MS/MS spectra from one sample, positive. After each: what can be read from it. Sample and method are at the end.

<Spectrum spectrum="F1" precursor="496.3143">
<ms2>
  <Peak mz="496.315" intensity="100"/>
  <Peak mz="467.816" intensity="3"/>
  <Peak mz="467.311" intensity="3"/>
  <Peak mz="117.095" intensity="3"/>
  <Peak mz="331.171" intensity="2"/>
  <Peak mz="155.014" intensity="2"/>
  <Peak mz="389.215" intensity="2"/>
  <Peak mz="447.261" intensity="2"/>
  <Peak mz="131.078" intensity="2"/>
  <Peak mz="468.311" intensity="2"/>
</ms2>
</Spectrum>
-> Ion formula probably C24H48O8P+. The selected precursor is its M+1 isotope peak. Retention time: 7.2 min.

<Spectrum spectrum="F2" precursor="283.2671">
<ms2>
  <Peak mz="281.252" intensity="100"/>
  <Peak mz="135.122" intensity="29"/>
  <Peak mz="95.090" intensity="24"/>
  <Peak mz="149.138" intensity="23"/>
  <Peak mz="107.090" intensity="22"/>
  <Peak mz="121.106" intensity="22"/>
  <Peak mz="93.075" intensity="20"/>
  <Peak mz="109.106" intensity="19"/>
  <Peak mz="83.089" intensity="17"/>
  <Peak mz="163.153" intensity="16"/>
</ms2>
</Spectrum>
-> Ion formula probably C18H35O2+. Some main peaks are unassigned, so the spectrum may be mixed. Retention time: 7.2 min.

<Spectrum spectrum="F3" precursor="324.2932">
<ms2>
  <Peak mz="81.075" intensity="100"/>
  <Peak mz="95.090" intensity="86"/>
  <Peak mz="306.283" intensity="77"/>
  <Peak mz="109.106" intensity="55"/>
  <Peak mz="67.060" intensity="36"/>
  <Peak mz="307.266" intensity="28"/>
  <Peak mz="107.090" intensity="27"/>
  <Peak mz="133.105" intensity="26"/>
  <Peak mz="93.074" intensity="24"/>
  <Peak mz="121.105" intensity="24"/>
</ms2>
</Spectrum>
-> Ion formula C20H38NO2+; adduct and structure open. This scan alone may not settle the call. Some main peaks are unassigned, so the spectrum may be mixed. Retention time: 7.3 min.

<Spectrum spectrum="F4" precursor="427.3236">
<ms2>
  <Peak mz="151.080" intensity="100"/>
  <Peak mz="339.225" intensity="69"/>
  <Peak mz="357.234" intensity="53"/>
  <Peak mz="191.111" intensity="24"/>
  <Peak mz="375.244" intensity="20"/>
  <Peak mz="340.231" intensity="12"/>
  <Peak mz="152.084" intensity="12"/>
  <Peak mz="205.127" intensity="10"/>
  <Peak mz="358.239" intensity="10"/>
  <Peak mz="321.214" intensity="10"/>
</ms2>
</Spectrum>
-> Ion formula probably C28H43O3+. Some main peaks are unassigned, so the spectrum may be mixed. Retention time: 7.3 min.

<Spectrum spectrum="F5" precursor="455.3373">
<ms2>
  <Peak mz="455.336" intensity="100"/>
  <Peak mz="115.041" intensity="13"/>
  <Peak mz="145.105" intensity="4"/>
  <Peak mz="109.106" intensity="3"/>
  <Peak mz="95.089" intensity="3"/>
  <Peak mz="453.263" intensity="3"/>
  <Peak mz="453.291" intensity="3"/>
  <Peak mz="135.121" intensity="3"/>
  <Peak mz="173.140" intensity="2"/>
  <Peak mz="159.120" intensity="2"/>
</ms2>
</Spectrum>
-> Ion formula probably C24H48NaO6+. This scan alone may not settle the call. Retention time: 7.3 min.

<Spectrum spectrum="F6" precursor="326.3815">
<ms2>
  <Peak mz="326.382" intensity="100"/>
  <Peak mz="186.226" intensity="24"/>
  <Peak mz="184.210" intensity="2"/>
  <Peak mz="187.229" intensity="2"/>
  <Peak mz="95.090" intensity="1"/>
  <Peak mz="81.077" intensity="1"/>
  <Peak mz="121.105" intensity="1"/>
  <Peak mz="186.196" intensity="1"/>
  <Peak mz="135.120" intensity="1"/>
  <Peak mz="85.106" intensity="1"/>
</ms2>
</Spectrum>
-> Ion formula C22H48N+; adduct and structure open. This scan alone may not settle the call. Retention time: 7.4 min.

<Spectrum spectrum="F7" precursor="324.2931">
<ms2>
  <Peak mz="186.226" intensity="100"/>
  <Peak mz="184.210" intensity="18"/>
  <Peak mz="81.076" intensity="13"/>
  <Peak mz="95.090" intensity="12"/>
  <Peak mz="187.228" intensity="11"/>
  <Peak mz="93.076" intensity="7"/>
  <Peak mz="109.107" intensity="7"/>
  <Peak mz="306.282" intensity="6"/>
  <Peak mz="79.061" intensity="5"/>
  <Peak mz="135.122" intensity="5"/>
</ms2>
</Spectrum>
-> Ion formula C20H38NO2+; adduct and structure open. Some main peaks are unassigned, so the spectrum may be mixed. Retention time: 7.5 min.

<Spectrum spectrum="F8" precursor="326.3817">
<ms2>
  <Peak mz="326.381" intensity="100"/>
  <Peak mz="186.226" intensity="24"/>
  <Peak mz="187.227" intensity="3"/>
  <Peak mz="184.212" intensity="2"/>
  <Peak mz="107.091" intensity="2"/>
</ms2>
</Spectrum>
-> Ion formula C22H48N+; adduct and structure open. This scan alone may not settle the call. Retention time: 7.6 min.

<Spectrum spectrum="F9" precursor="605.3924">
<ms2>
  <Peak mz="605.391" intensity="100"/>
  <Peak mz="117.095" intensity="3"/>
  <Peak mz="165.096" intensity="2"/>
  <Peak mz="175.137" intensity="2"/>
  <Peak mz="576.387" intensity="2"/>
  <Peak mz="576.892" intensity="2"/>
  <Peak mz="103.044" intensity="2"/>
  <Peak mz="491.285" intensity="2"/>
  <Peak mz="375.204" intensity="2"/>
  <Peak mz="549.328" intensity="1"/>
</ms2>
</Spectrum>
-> Precursor loses C4H8 to 549.328. No confident formula. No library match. Retention time: 7.8 min.

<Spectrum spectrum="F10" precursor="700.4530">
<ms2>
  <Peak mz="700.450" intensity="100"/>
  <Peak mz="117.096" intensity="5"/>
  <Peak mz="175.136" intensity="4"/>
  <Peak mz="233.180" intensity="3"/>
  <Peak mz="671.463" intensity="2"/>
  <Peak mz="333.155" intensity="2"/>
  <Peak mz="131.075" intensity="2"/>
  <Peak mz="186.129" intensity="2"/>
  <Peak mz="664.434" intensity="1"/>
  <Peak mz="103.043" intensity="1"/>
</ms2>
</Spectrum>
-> Precursor loses 2 H2O to 664.434. No confident formula. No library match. Retention time: 7.9 min.

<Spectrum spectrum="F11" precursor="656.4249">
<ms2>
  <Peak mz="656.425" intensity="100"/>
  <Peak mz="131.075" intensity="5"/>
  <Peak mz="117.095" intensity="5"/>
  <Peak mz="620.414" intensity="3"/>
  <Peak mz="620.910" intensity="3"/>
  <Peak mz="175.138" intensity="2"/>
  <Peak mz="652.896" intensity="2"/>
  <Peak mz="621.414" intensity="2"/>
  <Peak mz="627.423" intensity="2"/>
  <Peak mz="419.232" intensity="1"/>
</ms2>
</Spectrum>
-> No confident formula. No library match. Retention time: 7.9 min.

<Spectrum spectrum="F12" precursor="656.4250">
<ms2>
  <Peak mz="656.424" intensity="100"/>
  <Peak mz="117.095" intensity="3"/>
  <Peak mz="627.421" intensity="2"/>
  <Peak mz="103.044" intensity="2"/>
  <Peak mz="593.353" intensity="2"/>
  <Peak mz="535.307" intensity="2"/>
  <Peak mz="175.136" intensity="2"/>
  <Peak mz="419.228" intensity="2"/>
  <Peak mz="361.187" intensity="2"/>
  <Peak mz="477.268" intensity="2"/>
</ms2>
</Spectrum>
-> No confident formula. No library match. Retention time: 8.0 min.

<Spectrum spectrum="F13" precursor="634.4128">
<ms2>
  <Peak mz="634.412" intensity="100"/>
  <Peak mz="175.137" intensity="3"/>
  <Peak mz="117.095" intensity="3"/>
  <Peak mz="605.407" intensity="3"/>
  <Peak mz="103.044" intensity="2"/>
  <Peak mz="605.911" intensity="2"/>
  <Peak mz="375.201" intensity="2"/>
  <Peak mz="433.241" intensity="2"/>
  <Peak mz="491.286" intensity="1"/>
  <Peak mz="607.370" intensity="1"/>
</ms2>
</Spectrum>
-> No confident formula. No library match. Retention time: 8.0 min.

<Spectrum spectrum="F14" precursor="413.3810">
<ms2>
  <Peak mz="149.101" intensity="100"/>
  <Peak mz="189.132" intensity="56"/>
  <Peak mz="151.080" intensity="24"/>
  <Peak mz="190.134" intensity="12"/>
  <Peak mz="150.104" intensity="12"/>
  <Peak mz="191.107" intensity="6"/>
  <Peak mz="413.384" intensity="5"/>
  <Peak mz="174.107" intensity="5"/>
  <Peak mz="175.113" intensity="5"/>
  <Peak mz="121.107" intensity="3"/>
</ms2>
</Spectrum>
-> Ion formula probably C29H49O+. This scan alone may not settle the call. Some main peaks are unassigned, so the spectrum may be mixed. Retention time: 8.0 min.

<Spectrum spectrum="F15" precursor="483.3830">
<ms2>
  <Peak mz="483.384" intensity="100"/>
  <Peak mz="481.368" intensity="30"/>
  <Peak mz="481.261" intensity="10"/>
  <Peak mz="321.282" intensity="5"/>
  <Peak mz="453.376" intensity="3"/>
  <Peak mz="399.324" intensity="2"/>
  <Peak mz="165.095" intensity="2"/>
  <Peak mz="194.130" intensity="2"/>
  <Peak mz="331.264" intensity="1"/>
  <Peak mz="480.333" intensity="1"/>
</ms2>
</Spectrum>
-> Ion formula probably C30H52NaO3+. This scan alone may not settle the call. Retention time: 8.1 min.

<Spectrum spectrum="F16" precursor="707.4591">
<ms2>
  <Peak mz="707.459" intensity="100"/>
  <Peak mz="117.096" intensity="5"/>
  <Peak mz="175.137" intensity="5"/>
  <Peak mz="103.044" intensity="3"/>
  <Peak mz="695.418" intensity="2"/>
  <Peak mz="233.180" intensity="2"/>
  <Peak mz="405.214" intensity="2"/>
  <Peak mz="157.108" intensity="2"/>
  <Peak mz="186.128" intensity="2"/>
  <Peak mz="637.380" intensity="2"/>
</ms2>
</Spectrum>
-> Ion formula probably C34H68NaO13+. This scan alone may not settle the call. Retention time: 8.1 min.

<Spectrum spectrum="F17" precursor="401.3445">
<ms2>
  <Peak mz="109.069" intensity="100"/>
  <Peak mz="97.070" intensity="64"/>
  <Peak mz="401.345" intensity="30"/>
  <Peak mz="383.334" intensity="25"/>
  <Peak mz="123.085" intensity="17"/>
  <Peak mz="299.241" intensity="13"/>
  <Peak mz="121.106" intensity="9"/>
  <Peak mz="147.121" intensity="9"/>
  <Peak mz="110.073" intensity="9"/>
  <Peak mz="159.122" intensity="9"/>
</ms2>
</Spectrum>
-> C27H45O2+; most likely C27H44O2 as [M+H]+. No structure assigned. Some main peaks are unassigned, so the spectrum may be mixed. Retention time: 8.2 min.

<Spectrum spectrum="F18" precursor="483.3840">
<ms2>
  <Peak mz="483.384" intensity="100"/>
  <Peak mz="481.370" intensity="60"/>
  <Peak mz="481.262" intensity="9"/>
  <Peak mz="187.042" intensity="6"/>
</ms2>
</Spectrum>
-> Ion formula probably C30H52NaO3+. This scan alone may not settle the call. Retention time: 8.3 min.

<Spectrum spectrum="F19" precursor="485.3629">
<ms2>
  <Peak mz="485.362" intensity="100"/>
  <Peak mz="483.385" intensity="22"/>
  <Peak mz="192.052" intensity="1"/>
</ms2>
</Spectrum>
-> Ion formula C29H50NaO4+; adduct and structure open. This ion alone may not settle the call. Retention time: 8.3 min.

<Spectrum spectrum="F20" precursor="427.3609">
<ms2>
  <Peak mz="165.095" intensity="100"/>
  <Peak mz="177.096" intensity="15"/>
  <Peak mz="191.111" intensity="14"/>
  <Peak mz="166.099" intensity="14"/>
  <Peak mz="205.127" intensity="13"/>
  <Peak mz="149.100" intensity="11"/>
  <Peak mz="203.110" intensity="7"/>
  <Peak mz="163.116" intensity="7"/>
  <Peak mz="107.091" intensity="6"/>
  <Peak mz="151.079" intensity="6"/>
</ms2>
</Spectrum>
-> Ion formula probably C29H47O2+. This scan alone may not settle the call. Some main peaks are unassigned, so the spectrum may be mixed. Retention time: 8.3 min.

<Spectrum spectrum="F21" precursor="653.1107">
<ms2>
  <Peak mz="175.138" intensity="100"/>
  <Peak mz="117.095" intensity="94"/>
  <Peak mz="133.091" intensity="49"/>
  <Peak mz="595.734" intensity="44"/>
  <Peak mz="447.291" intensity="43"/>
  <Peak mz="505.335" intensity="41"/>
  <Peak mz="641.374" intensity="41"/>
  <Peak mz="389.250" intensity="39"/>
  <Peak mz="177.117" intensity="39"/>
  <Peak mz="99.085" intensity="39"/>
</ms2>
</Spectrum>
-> No confident formula. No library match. Retention time: 8.8 min.

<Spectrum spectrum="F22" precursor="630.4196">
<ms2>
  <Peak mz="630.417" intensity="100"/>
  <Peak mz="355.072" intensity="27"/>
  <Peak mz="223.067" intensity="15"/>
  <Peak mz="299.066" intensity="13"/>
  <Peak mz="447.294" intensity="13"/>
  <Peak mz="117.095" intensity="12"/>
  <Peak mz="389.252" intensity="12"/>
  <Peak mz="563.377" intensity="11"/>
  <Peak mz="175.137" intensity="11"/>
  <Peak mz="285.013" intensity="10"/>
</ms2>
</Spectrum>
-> Likely siloxane background ion. This scan alone may not settle the call. (p = 0.93). Retention time: 9.0 min.

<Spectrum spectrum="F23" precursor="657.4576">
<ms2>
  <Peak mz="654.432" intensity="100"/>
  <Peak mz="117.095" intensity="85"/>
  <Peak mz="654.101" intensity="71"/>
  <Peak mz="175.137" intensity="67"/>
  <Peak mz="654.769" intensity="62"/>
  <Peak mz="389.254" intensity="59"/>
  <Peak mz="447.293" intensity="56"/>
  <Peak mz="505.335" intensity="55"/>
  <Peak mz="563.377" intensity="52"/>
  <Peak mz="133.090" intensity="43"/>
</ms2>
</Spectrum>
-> Ion formula probably C34H66NaO10+. This spectrum alone may not be enough to confirm it. Some main peaks are unassigned, so the spectrum may be mixed. Retention time: 9.6 min.

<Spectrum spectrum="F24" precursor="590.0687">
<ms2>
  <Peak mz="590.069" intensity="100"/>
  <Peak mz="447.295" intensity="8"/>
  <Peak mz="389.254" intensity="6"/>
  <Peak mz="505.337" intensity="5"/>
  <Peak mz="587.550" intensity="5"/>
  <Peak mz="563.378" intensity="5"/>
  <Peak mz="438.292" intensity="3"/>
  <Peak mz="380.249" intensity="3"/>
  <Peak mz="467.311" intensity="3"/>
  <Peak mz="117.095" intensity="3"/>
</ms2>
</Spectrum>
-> Likely inorganic or metal-containing ion. This scan alone may not settle the call. (p = 0.78). Retention time: 10.1 min.

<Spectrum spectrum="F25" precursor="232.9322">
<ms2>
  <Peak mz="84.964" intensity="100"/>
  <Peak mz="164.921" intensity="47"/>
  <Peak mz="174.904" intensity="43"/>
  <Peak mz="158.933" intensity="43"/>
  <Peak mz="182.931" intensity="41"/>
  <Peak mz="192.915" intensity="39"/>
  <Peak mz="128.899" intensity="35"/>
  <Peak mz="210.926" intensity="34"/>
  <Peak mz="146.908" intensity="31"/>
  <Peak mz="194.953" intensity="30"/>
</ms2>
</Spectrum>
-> Likely inorganic or metal-containing ion. (p = 0.80). Retention time: 12.4 min.

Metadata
Sample origin: Mus musculus
Instrument: impact
Time: day 49 post-infection
Extract: 50% methanol
Method: LC-MS C18 positive ESI, maXis Impact
Material: feces
Health: Chagas disease (infected)
Latitude and longitude as deposited: 32.84 N, 117.26 W
Treatment: Trypanosoma cruzi infection (CL+Luc)
Infection phase: post
Keywords: Chagas, fecal, Trypanosoma cruzi
Accession: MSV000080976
